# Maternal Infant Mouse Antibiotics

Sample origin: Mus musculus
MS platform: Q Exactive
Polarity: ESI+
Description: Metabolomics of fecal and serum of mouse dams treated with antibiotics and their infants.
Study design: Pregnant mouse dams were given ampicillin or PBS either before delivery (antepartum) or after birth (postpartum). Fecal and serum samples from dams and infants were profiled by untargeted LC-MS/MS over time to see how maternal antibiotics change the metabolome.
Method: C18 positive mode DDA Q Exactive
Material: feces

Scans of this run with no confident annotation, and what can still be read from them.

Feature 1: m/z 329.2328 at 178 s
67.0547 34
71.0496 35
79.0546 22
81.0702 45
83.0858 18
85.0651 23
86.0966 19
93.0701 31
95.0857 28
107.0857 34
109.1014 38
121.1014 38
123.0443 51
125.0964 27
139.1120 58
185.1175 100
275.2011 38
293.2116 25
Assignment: Neutral losses: 2 H2O to 293.2116, 3 H2O to 275.2011. By mass alone: 139.1120 C9H15O+, 123.0443 C7H7O2+, 81.0702 C6H9+. No formula scored well. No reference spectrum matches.

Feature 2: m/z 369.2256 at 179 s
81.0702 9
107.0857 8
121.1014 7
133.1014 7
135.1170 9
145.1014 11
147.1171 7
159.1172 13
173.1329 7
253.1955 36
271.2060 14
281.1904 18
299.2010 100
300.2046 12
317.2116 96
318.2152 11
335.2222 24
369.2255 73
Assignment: Best ion formula, uncertain: C18H34NaO6+. This spectrum alone may not be enough to confirm it.

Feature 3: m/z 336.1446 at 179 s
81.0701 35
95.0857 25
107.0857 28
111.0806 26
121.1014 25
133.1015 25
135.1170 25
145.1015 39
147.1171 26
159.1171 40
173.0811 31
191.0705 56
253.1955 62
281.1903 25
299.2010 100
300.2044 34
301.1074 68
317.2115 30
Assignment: Neutral losses: H2O + NH3 to 301.1074. Peaks explained: 301.1074 C17H17O5+, 191.0705 C11H11O3+. Ion C17H22NO6+, likely [M+NH4]+ of C17H18O6; structure open. Estimated probability 0.79.

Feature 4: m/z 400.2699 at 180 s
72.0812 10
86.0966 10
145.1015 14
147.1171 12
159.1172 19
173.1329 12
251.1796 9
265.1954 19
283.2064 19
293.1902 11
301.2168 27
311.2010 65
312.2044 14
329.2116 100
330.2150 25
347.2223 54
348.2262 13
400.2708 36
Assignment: Ion C21H38NO6+, likely [M+NH4]+ of C21H34O6; structure open. Estimated probability 0.86.

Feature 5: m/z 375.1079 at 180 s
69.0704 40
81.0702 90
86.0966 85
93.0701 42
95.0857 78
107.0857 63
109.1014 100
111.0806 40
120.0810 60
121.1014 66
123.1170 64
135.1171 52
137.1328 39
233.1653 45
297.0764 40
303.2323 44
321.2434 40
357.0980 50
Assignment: Neutral losses: H2O to 357.0980. By mass alone: 109.1014 C8H13+, 86.0966 C5H12N+, 81.0702 C6H9+. No formula scored well. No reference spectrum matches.

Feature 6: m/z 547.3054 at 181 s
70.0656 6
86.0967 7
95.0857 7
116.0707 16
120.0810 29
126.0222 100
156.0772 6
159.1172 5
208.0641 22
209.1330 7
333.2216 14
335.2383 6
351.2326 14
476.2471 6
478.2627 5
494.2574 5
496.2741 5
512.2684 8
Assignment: Fragment formulas: 512.2684 C26H42NO7S+, 208.0641 C7H14NO4S+, 126.0222 C2H8NO3S+, 120.0810 C8H10N+, 116.0707 C5H10NO2+, 86.0967 C5H12N+. Best ion formula, uncertain: C26H47N2O8S+. Estimated probability 0.54.
Chance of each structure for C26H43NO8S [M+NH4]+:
CC(C=CC(=O)NCCS(=O)(=O)O)C1CCC2C3C(O)C(O)C4CC(O)CCC4(C)C3CC(O)C12C 0.14
other 0.86

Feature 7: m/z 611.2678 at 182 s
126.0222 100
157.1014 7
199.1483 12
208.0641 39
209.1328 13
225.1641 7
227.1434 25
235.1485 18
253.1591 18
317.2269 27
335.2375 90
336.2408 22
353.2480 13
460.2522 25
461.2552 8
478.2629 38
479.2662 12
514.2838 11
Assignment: Ion C26H47N2O10S2+, likely [M+NH4]+ of C26H43NO10S2; structure open. Likely class: Steroids and steroid derivatives. Estimated probability 0.83.

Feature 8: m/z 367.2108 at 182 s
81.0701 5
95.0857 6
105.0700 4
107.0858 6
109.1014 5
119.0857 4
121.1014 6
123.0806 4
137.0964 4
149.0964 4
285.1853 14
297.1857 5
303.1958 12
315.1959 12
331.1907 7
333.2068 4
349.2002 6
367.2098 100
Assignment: Neutral losses: H2O to 349.2002, 2 H2O to 331.1907, CH2O2 + H2O to 303.1958. By mass alone: 121.1014 C9H13+, 107.0858 C8H11+, 95.0857 C7H11+. No formula scored well. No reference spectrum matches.

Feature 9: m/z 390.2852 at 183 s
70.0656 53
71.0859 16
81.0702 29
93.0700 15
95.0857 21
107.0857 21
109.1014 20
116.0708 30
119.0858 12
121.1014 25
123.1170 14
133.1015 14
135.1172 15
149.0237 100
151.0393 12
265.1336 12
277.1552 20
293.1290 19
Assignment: Best ion formula, uncertain: C20H40NO6+. This scan alone may not settle the call. Estimated probability 0.87.

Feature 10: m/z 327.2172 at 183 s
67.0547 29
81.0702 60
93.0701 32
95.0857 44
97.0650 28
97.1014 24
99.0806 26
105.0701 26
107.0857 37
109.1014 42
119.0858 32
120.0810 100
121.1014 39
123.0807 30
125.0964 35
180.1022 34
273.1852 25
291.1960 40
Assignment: Neutral losses: 2 H2O to 291.1960, 3 H2O to 273.1852. By mass alone: 120.0810 C8H10N+, 95.0857 C7H11+, 81.0702 C6H9+. No formula scored well. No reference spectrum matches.

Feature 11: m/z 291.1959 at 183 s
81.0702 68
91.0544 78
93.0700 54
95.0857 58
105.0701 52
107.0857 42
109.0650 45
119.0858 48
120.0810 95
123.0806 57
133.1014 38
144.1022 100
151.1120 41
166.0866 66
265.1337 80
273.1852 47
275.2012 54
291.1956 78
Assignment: Neutral losses: H2O to 273.1852. By mass alone: 95.0857 C7H11+, 91.0544 C7H7+, 81.0702 C6H9+. No formula scored well. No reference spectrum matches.

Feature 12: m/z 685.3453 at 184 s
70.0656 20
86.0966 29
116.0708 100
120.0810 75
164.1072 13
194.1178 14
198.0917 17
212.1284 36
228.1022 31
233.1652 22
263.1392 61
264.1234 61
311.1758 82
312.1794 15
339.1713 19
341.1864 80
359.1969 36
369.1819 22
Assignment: Fragments: 341.1864 C20H25N2O3+, 311.1758 C19H23N2O2+, 264.1234 C14H18NO4+, 263.1392 C14H19N2O3+, 120.0810 C8H10N+, 116.0708 C5H10NO2+. Best ion formula, uncertain: C35H49N4O10+. Estimated probability 0.52.

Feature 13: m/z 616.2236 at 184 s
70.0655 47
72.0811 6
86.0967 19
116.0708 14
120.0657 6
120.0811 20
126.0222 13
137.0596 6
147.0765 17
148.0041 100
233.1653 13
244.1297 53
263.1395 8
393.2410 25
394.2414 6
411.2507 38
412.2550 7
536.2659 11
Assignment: Neutral losses: SO3 to 536.2659. Peaks explained: 411.2507 C24H36NaO4+, 120.0811 C8H10N+, 70.0655 C4H8N+. Ion C26H43NNaO10S2+, likely [M+Na]+ of C26H43NO10S2; structure open. Likely class: Steroids and steroid derivatives. Estimated probability 0.77.

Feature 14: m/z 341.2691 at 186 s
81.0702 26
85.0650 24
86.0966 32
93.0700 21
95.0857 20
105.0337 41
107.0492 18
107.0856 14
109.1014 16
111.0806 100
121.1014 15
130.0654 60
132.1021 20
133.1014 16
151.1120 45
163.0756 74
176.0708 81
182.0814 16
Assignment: By mass alone: 151.1120 C10H15O+, 130.0654 C9H8N+, 111.0806 C7H11O+. No formula scored well. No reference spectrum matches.

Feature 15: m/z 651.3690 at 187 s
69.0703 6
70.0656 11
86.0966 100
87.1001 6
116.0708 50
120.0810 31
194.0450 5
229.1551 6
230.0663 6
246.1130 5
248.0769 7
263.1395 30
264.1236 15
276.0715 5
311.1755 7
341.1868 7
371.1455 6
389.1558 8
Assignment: By mass alone: 120.0810 C8H10N+, 116.0708 C5H10NO2+, 86.0966 C5H12N+. No formula scored well. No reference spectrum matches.
